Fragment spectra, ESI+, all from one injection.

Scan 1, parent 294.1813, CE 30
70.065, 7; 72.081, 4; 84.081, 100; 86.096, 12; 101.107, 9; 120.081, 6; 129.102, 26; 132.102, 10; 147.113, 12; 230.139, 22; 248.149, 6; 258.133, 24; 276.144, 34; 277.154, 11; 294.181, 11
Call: Tentatively Lysylphenylalanine, NCCCCC(N)C(=O)NC(Cc1ccccc1)C(=O)O or a related isomer (C15H23N3O3, [M+H]+). Likely class: Carboxylic acids and derivatives. The spectrum may be mixed. tR 91 s.
Peaks:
  70.065 = C4H8N+
  72.081 = C4H10N+
  84.081 = C5H10N+
  86.096 = C5H12N+
  101.107 = C5H13N2+
  120.081 = C8H10N+
  129.102 = C6H13N2O+
  132.102 = C6H14NO2+
  147.113 = C6H15N2O2+
  277.154 = C15H21N2O3+ loss of NH3
  294.181 = C15H24N3O3+ precursor
Possible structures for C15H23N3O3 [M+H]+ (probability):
  Lysylphenylalanine, NCCCCC(N)C(=O)NC(Cc1ccccc1)C(=O)O: 0.52
  phenylalanyllysine, NCCCCC(NC(=O)C(N)Cc1ccccc1)C(=O)O: 0.06
  not listed: 0.42

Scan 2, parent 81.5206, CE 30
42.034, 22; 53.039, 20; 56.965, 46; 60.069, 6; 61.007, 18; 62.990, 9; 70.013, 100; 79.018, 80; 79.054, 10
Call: Not annotated. tR 92 s.

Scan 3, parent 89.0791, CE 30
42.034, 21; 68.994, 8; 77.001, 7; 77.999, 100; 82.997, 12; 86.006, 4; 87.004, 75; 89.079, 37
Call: The ion is C4H10NO+. The selected precursor is its M+1 isotope peak. The spectrum may be mixed. tR 92 s.

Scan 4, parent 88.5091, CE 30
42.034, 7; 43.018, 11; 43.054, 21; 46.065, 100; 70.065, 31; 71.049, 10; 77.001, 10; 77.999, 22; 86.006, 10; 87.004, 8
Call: Unassigned. The spectrum may be mixed. tR 93 s.

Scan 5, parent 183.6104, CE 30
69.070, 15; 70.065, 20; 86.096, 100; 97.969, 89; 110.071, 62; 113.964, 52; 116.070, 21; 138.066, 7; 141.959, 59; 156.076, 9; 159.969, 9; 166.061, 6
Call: Unassigned. The spectrum may be mixed. tR 94 s.

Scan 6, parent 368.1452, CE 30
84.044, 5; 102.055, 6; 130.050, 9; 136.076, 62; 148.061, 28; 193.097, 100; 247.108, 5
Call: Tentatively Gly-Tyr-Glu, NCC(=O)NC(Cc1ccc(O)cc1)C(=O)NC(CCC(=O)O)C(=O)O or a related isomer (C16H21N3O7, [M+H]+). tR 94 s.
Peaks:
  84.044 = C4H6NO+
  102.055 = C4H8NO2+
  130.050 = C5H8NO3+
  136.076 = C8H10NO+
  148.061 = C5H10NO4+
  193.097 = C10H13N2O2+
  247.108 = C13H15N2O3+
Possible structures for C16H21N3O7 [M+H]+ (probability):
  Gly-Tyr-Glu, NCC(=O)NC(Cc1ccc(O)cc1)C(=O)NC(CCC(=O)O)C(=O)O: 0.53
  not listed: 0.47

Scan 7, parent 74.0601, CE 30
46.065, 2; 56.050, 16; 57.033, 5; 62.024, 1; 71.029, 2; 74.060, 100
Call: The ion is C3H8NO+. May be an in-source fragment. tR 94 s.
Peaks:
  46.065 = C2H8N+ loss of CO
  56.050 = C3H6N+ loss of H2O
  57.033 = C3H5O+ loss of NH3
  74.060 = C3H8NO+ precursor

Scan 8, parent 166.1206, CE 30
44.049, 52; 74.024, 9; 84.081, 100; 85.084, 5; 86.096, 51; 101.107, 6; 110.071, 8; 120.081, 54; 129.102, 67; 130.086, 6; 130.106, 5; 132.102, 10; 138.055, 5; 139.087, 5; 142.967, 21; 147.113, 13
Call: Ion formula probably C10H16NO+. tR 95 s.
Peaks:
  44.049 = C2H6N+
  84.081 = C5H10N+ loss of C5H6O
  86.096 = C5H12N+ loss of C5H4O
  120.081 = C8H10N+ loss of C2H6O

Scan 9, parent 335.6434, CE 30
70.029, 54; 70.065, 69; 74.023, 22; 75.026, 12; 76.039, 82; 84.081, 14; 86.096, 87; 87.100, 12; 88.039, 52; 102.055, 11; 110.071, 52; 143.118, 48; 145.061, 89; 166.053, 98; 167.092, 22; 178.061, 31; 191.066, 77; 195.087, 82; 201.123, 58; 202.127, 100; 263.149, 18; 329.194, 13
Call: Small ions: 110.071 C5H8N3+, 102.055 C4H8NO2+, 88.039 C3H6NO2+, 86.096 C5H12N+, 84.081 C5H10N+, 76.039 C2H6NO2+, 74.023 C2H4NO2+, 70.065 C4H8N+, 70.029 C3H4NO+. Often a marker: 110.071 (histidine immonium), 86.096 (leucine or isoleucine immonium), 70.065 (proline immonium); isomers are possible. The spectrum may be mixed. tR 95 s.

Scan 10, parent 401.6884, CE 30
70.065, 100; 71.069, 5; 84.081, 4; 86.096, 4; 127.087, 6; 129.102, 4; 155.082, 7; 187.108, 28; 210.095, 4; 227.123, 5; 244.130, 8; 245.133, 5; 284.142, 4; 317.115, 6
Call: Small ions: 155.082 C7H11N2O2+, 127.087 C6H11N2O+, 70.065 C4H8N+. Often a marker: 70.065 (proline immonium); isomers are possible. tR 96 s.

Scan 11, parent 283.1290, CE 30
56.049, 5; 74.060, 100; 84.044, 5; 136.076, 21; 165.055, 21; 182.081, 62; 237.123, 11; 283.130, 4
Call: [M+H]+ of C13H18N2O5; probably Thr-Tyr, CC(O)C(N)C(=O)NC(Cc1ccc(O)cc1)C(=O)O or a near isomer. Likely class: Carboxylic acids and derivatives. tR 97 s.
Peaks:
  56.049 = C3H6N+
  74.060 = C3H8NO+
  84.044 = C4H6NO+
  136.076 = C8H10NO+
  165.055 = C9H9O3+
  182.081 = C9H12NO3+
  237.123 = C12H17N2O3+ loss of CH2O2
  283.130 = C13H19N2O5+ precursor
Possible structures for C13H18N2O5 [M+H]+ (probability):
  Thr-Tyr, CC(O)C(N)C(=O)NC(Cc1ccc(O)cc1)C(=O)O: 0.76
  not listed: 0.24

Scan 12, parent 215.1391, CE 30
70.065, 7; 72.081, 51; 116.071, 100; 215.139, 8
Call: [M+H]+ of C10H18N2O3; probably Valylproline, CC(C)C(N)C(=O)N1CCCC1C(=O)O or a near isomer. Likely class: Carboxylic acids and derivatives. tR 98 s.
Peaks:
  70.065 = C4H8N+
  72.081 = C4H10N+
  116.071 = C5H10NO2+ loss of C5H9NO
  215.139 = C10H19N2O3+ precursor
Possible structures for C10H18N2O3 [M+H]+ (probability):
  Valylproline, CC(C)C(N)C(=O)N1CCCC1C(=O)O: 0.77
  not listed: 0.23

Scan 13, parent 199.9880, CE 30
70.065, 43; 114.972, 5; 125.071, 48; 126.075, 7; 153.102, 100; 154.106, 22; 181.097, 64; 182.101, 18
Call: Reads as metal adduct ion. A better scan would help confirm this. The spectrum may be mixed. tR 98 s.

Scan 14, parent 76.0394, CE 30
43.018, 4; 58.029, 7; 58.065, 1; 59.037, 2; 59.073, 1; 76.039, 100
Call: [M+H]+ of C2H5NO2; best candidate, uncertain: Acetohydroxamic acid, CC(=O)NO. tR 98 s.
Peaks:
  58.029 = C2H4NO+ loss of H2O
  76.039 = C2H6NO2+ precursor
Possible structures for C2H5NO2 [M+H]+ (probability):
  Acetohydroxamic acid, CC(=O)NO: 0.54
  Glycine, NCC(=O)O: 0.06
  not listed: 0.40

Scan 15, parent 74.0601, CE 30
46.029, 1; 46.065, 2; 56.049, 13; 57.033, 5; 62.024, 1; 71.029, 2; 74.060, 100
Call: C3H8NO+; most likely C3H7NO as [M+H]+. No structure assigned. tR 98 s.
Peaks:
  46.029 = CH4NO+ loss of C2H4
  46.065 = C2H8N+ loss of CO
  56.049 = C3H6N+ loss of H2O
  57.033 = C3H5O+ loss of NH3
  74.060 = C3H8NO+ precursor
Possible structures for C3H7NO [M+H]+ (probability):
  Aminoacetone, CC(=O)CN: 0.35
  Propanamide, CCC(N)=O: 0.04
  3-Aminopropanal, NCCC=O: 0.03
  not listed: 0.58

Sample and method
Organism: Lacticaseibacillus casei
Mass spectrometer: Thermo Orbitrap Exploris 120
Time: 2 hours
Medium: MRS
Material: bacterial cells
Method: positive ion mode, reversed phase
Genotype: evolved strain
Dose: 1.5 mM
Treatment: hydrogen peroxide oxidative stress
Data set: Study on the metabolic pathways of evolutionary Lacticaseibacillus casei and wild-type Lacticaseibacillus casei under oxidative stress
Accession: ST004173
